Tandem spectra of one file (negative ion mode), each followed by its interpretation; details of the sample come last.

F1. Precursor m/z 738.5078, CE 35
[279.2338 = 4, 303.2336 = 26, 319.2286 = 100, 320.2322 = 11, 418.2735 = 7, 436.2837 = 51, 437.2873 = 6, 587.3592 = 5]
Likely formula C41H74NO8P ([M-H]-, ion C41H73NO8P-).
Peak formulas, by exact mass: 279.2338 C18H31O2- | 303.2336 C20H31O2- | 319.2286 C20H31O3- | 418.2735 C21H41NO5P- | 436.2837 C21H43NO6P-

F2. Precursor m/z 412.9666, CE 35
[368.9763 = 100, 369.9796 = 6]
Reads as inorganic or metal-containing ion.

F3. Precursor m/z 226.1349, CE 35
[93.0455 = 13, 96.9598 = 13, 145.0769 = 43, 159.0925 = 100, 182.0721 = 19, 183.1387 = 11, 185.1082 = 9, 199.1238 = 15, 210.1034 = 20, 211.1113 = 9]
Likely formula C14H17N3 ([M-H]-, ion C14H16N3-).
Peak formulas, by exact mass: 93.0455 C5H5N2- (loss of C9H11N) | 145.0769 C9H9N2- (loss of C5H7N) | 159.0925 C10H11N2- (loss of C4H5N) | 182.0721 C11H8N3- (loss of C3H8) | 185.1082 C12H13N2- (loss of C2H3N) | 199.1238 C13H15N2- (loss of HCN) | 210.1034 C13H12N3- (loss of CH4)

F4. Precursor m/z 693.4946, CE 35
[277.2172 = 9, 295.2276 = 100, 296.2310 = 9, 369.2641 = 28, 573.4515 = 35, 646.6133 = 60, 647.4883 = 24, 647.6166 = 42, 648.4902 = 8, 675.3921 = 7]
Tentative composition C40H69O9-.
Peak formulas, by exact mass: 277.2172 C18H29O2- | 295.2276 C18H31O3- | 369.2641 C21H37O5- | 573.4515 C36H61O5- (loss of C4H8O4) | 647.4883 C39H67O7- (loss of CH2O2)

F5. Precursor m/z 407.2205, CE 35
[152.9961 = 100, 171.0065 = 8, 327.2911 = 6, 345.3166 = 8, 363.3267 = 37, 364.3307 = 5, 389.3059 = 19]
Tentatively the lipid LPA 16:1 (C19H37O7P, [M-H]-).
Peak formulas, by exact mass: 152.9961 C3H6O5P- | 171.0065 C3H8O6P-

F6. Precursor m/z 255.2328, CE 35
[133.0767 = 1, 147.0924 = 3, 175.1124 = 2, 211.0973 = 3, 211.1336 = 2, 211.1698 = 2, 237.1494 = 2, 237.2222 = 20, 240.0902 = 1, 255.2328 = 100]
Tentative composition C16H31O2-.
Peak formulas, by exact mass: 211.1698 C13H23O2- (loss of C3H8) | 237.2222 C16H29O- (loss of H2O) | 255.2328 precursor

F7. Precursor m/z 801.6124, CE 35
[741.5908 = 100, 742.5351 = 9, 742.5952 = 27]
Tentatively the lipid PE-Cer 40:2;O2 (C42H83N2O6P, [M+CH3COO]-).
Peak formulas, by exact mass: 741.5908 C42H82N2O6P- (loss of C2H4O2)

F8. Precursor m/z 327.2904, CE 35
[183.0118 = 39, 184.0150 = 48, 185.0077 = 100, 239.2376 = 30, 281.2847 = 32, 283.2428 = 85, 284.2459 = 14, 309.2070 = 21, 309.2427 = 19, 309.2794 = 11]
Tentative composition C20H39O3-.
